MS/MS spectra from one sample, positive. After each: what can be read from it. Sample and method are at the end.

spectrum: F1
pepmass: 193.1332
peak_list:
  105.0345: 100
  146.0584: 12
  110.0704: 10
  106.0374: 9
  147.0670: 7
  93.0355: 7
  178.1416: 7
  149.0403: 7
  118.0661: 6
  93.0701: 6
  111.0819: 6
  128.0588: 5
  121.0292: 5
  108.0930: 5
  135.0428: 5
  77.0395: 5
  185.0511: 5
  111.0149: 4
C11H17N2O+; most likely C11H16N2O as [M+H]+. No structure assigned. Estimated probability 0.84. Eluted at 123 s.
Peaks:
77.0395: C6H5+
93.0701: C7H9+
105.0345: C7H5O+
118.0661: C8H8N+

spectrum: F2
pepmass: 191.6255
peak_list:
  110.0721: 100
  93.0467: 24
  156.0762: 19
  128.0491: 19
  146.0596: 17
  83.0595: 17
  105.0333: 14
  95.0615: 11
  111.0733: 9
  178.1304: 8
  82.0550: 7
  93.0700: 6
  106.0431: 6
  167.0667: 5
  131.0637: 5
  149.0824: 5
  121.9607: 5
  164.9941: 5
No confident formula. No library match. Eluted at 118 s.

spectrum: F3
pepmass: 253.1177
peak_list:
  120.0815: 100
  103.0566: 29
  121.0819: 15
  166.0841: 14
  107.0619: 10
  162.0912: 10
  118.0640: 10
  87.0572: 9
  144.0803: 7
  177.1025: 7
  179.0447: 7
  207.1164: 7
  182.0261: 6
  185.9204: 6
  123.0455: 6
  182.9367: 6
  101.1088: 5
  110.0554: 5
C12H17N2O4+; most likely C12H16N2O4 as [M+H]+. No structure assigned. Estimated probability 0.88. Eluted at 114 s.
Peaks:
118.0640: C8H8N+
120.0815: C8H10N+
144.0803: C10H10N+
162.0912: C10H12NO+
177.1025: C10H13N2O+
179.0447: C8H7N2O3+

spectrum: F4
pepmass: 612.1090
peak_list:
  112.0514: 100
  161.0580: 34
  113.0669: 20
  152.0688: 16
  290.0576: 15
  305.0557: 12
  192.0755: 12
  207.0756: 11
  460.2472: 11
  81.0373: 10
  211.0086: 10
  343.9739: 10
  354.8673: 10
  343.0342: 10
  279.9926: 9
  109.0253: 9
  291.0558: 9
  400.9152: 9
C19H28N5O14P2+; most likely C19H27N5O14P2 as [M+H]+. No structure assigned. Likely class: Pyrimidine nucleotides. Estimated probability 0.74. Eluted at 117 s.
Structure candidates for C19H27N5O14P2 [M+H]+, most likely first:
Cc1cn(C2CC(O)C(COP(=O)(O)OC3CC(n4ccc(N)nc4=O)OC3COP(=O)(O)O)O2)c(=O)[nH]c1=O (0.10)
Cc1cn(C2CC(O)C(COP(=O)(O)OP(=O)(O)OCC3OC(n4ccc(N)nc4=O)CC3O)O2)c(=O)[nH]c1=O (0.06)
Cc1cn(C2CC(OP(=O)(O)OCC3OC(n4ccc(N)nc4=O)CC3OP(=O)(O)O)C(CO)O2)c(=O)[nH]c1=O (0.06)
Cc1cn(C2CC(OP(=O)(O)OCC3OC(n4ccc(N)nc4=O)CC3O)C(COP(=O)(O)O)O2)c(=O)[nH]c1=O (0.05)
Cc1cn(C2CC(O)C(COP(=O)(O)OC3CC(n4ccc(NP(=O)(O)O)nc4=O)OC3CO)O2)c(=O)[nH]c1=O (0.05)
other (0.68)
Peaks:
192.0755: C9H10N3O2+

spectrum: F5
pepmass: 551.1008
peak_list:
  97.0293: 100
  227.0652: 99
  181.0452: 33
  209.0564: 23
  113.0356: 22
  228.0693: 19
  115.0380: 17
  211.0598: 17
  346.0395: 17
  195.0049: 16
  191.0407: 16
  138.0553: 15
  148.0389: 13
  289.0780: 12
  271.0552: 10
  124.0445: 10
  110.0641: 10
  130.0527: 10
C18H24N4O14P+; most likely C18H23N4O14P as [M+H]+. No structure assigned. Estimated probability 0.72. Eluted at 119 s.
Structure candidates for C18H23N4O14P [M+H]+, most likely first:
Uridylyl-(3',5')-uridine, O=c1ccn(C2OC(COP(=O)(O)OC3C(CO)OC(n4ccc(=O)[nH]c4=O)C3O)C(O)C2O)c(=O)[nH]1 (0.39)
O=c1ccn(C2OC(COP(=O)(O)OCC3OC(n4ccc(=O)[nH]c4=O)C(O)C3O)C(O)C2O)c(=O)[nH]1 (0.12)
O=c1ccn(C2OC(COP(=O)(O)OC3C(O)C(CO)OC3n3ccc(=O)[nH]c3=O)C(O)C2O)c(=O)[nH]1 (0.11)
other (0.38)
Peaks:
97.0293: C5H5O2+
115.0380: C5H7O3+
138.0553: C7H8NO2+
148.0389: C8H6NO2+
181.0452: C4H9N2O6+
191.0407: C4H7N4O5+
195.0049: C5H8O6P+
227.0652: C9H11N2O5+
271.0552: C10H11N2O7+

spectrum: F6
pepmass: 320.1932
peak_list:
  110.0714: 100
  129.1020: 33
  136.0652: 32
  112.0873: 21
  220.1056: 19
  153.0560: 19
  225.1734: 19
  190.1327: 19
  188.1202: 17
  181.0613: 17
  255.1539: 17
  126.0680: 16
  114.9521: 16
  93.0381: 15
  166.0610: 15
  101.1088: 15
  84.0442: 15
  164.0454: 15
Low-mass fragments fit 84.0442 C4H6NO+. No confident formula. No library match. Eluted at 107 s.

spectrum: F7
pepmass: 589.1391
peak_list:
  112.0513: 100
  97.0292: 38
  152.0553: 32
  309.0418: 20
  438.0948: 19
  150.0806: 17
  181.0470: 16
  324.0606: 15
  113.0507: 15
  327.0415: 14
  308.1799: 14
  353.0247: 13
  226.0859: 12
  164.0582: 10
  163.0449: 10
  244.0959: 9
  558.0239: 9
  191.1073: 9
C19H26N8O12P+; most likely C19H25N8O12P as [M+H]+. No structure assigned. Estimated probability 0.74. Eluted at 117 s.
Structure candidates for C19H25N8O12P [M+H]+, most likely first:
Nc1ccn(C2OC(COP(=O)(O)OC3C(CO)OC(n4cnc5c(=O)[nH]c(N)nc54)C3O)C(O)C2O)c(=O)n1 (0.22)
Nc1ccn(C2OC(CO)C(OP(=O)(O)OCC3OC(n4cnc5c(=O)[nH]c(N)nc54)C(O)C3O)C2O)c(=O)n1 (0.09)
Nc1ccn(C2OC(COP(=O)(O)OC3C(O)C(CO)OC3n3cnc4c(=O)[nH]c(N)nc43)C(O)C2O)c(=O)n1 (0.07)
N=c1ccn(C2OC(CO)C(O)C2OP(=O)(O)OCC2OC(n3cnc4c(O)nc(=N)[nH]c43)C(O)C2O)c(O)n1 (0.06)
Nc1ccn(C2OC(COP(=O)(O)OCC3OC(n4cnc5c(=O)[nH]c(N)nc54)C(O)C3O)C(O)C2O)c(=O)n1 (0.05)
other (0.51)
Peaks:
97.0292: C5H5O2+
152.0553: C4H10NO5+
191.1073: C12H15O2+

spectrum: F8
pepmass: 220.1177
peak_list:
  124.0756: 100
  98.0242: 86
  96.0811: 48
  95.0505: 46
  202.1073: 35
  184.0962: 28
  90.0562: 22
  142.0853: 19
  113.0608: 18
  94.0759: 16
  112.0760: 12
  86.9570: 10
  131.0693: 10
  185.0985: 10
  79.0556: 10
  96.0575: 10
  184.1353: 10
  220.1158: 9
Likely pantothenic acid, CC(C)(CO)C(O)C(=O)NCCC(=O)O (C9H17NO5, [M+H]+). Estimated probability 0.88. Eluted at 102 s.
Structure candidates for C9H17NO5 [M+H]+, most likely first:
pantothenic acid, CC(C)(CO)C(O)C(=O)NCCC(=O)O (0.88)
other (0.12)
Peaks:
96.0811: C6H10N+
98.0242: C4H4NO2+
112.0760: C6H10NO+
124.0756: C7H10NO+
131.0693: C6H11O3+ (*C(=O)C(O)C(C)(C)CO)
142.0853: C7H12NO2+
184.0962: C9H14NO3+
202.1073: C9H16NO4+
220.1158: precursor

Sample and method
Source: Solanum tuberosum
Mass spectrometer: maXis Impact
Study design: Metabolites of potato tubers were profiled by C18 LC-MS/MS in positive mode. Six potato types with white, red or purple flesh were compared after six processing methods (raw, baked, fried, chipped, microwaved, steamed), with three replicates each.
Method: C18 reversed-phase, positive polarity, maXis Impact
Flesh color: Red
Strain: Mountain Rose
Treatment: Microwaved
Material: potato tuber
Data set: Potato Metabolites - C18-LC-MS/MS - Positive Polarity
Keywords: Potato metabolites
